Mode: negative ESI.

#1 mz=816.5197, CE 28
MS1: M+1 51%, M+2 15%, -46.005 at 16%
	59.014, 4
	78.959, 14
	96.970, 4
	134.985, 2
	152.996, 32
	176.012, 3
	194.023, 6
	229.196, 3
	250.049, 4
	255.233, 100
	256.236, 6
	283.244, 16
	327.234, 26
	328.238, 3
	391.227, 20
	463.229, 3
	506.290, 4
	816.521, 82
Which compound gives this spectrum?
Tentative composition C46H75NO9P-. Another ion of the same compound would help confirm this. Confidence 0.66. Observed at 8.0 min.

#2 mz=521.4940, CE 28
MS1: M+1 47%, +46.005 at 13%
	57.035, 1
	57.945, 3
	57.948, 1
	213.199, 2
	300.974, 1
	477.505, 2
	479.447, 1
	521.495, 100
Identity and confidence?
Precursor loses C3H6 to 479.447, CO2 to 477.505. Low-mass fragments fit 57.035 C3H5O-. No confident formula. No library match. Observed at 8.1 min.

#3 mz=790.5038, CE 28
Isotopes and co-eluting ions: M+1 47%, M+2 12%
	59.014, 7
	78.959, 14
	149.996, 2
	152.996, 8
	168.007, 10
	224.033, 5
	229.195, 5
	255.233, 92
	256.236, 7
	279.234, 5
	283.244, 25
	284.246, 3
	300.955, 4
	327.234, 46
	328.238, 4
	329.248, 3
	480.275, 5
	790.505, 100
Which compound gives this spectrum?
C44H73NO9P-; most likely C44H74NO9P as [M-H]-. No structure assigned. Likely class: Glycerophospholipids. Confidence 0.84. Observed at 8.1 min.
Candidates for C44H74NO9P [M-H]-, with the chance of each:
- 0.09 CCC=CCC=CCC=CCC=CCC=CCC=CCCC(=O)OC(COC(=O)CCCCCCCCCCCCCCC)COP(=O)(O)OCCNC=O (in silico)
- 0.03 CCC=CCC=CCC=CCC=CCC=CCC=CCCC(=O)OCC(COP(=O)(O)OCCNC(=O)CCCCCCCCCCCCC)OC(=O)CC
- 0.88 none of these

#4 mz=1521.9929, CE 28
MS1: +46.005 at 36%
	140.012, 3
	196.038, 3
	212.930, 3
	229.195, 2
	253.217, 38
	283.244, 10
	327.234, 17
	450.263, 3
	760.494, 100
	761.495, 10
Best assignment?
The ion is C86H143N2O16P2-. Another ion of the same compound would help confirm this. Much of the strong signal is not assigned to this ion. Observed at 8.1 min.

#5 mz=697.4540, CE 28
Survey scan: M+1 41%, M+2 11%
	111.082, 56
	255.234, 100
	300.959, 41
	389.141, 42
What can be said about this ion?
Tentative composition C38H65O11-. Confidence 0.71. Observed at 8.1 min.

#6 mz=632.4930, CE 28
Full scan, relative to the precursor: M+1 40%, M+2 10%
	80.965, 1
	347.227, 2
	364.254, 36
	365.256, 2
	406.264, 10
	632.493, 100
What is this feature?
C35H70NO6S-; most likely C35H71NO6S as [M-H]-. No structure assigned. Likely class: Fatty Acyls. Confidence 0.83. Observed at 8.1 min.
Candidates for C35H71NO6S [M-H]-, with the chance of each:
- 0.19 CC(C)CCCCCCCCCCCCC(O)C(CS(=O)(=O)O)NC(=O)CC(O)CCCCCCCCCCCC(C)C (in silico)
- 0.81 none of these

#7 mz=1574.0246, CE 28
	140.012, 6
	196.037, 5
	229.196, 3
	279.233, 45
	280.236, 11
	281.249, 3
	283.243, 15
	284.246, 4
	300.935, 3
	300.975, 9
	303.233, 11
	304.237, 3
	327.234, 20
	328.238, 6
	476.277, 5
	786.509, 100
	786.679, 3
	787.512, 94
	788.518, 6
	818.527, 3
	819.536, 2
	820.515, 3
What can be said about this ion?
The ion is C90H147N2O16P2-. Another ion of the same compound would help confirm this. Much of the strong signal is not assigned to this ion. Observed at 8.2 min.

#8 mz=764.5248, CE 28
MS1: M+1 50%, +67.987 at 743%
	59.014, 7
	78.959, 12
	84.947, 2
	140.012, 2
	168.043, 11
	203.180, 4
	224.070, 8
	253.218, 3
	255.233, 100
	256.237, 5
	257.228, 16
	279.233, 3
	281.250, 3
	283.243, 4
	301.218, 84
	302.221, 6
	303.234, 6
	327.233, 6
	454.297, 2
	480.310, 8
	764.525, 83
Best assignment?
[M-H]- of C43H76NO8P; a weak lead is CCC=CCC=CCC=CCC=CCC=CCCCC(=O)OCC(COP(=O)(O)OCCN(C)C)OC(=O)CCCCCCCCCCCCCCC or something close to it. Likely class: Glycerophospholipids. Confidence 0.53. Observed at 8.2 min.
Candidates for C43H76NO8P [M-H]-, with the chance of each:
- 0.18 CCC=CCC=CCC=CCC=CCC=CCCCC(=O)OC(COC(=O)CCCCCCCCCCCCCCC)COP(=O)(O)OCCN(C)C
- 0.18 CCC=CCC=CCC=CCC=CCC=CCCCC(=O)OCC(COP(=O)(O)OCCN(C)C)OC(=O)CCCCCCCCCCCCCCC
- 0.03 CCC=CCC=CCC=CCC=CCCCCC(=O)OCC(COP(=O)(O)OCCN(C)C)OC(=O)CCCCCCCC=CCCCCCCCC
- 0.61 none of these

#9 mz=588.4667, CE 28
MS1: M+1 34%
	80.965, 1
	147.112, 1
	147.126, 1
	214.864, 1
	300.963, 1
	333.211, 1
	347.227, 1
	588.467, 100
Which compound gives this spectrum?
The ion is C33H66NO5S-. A better scan would help confirm this. Confidence 0.98. Observed at 8.2 min.

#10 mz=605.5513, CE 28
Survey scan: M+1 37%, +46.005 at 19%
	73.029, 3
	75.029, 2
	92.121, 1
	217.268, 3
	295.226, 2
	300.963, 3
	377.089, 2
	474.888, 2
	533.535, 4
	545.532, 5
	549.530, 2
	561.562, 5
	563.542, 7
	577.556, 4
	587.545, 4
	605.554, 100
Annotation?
Precursor loses CO to 577.556, C2H2O to 563.542, CO2 to 561.562. Tentative composition C39H73O4-. A better scan would help confirm this. Observed at 8.2 min.

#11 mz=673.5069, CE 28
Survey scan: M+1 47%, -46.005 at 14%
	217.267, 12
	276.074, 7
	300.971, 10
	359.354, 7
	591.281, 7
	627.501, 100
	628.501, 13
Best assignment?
Precursor loses CH2O2 to 627.501. Tentative composition C41H69O7-. A better scan would help confirm this. Confidence 0.82. Observed at 8.2 min.

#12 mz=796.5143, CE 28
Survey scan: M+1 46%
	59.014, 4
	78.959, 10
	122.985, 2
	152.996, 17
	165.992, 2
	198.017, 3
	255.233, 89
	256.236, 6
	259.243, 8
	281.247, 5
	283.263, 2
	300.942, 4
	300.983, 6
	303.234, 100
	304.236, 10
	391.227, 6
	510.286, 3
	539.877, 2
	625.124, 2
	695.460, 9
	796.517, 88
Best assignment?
Probably PS 37:4, C43H76NO10P, as [M-H]-. Confidence 0.89. Observed at 8.3 min.

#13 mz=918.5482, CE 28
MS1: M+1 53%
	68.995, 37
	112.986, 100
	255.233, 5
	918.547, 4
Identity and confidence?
Tentative composition C48H82NNaO12P-. Another ion of the same compound would help confirm this. Confidence 0.80. Observed at 8.3 min.

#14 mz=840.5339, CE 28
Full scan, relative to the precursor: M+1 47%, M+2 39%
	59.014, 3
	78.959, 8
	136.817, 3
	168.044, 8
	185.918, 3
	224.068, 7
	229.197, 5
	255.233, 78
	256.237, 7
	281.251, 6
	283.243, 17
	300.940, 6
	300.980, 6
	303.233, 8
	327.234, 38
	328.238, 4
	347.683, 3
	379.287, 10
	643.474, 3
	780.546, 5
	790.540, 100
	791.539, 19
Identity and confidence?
Tentative composition C46H80ClNO8P-. Confidence 0.65. Observed at 8.3 min.

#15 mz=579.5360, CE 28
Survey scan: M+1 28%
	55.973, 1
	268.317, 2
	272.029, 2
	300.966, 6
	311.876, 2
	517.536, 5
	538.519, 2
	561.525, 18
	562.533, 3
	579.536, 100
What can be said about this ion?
Precursor loses H2O to 561.525. The ion is C37H71O4-. A better scan would help confirm this. Confidence 0.91. Observed at 8.3 min.

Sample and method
Organism or sample type: Mus musculus
Acquired on: Thermo Q Exactive HF hybrid Orbitrap
Medium: standard chow diet
Material: liver
Data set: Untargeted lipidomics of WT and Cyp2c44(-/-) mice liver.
